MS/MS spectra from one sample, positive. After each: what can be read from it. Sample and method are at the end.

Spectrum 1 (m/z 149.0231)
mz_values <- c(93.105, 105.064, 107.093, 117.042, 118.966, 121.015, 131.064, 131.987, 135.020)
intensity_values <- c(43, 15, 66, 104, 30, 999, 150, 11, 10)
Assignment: Tentative composition C8H5O3+. A better scan would help confirm this. Much of the strong signal is not assigned to this ion. Retention 1.0 min.

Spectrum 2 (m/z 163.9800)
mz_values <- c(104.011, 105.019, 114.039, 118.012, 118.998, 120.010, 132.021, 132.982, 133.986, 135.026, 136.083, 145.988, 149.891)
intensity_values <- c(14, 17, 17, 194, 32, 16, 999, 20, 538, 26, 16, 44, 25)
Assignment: Reads as inorganic or metal-containing ion. A better scan would help confirm this. Confidence 0.78. Retention 1.0 min.

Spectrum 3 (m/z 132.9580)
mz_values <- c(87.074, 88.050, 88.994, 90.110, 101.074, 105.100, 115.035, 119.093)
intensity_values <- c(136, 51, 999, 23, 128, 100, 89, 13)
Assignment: Reads as inorganic or metal-containing ion. A better scan would help confirm this. Confidence 0.75. Retention 1.0 min.

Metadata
Species: Homo sapiens
Acquired on: LTQ Orbitrap Velos (Thermo Scientific)
Material: maternal plasma
Dataset: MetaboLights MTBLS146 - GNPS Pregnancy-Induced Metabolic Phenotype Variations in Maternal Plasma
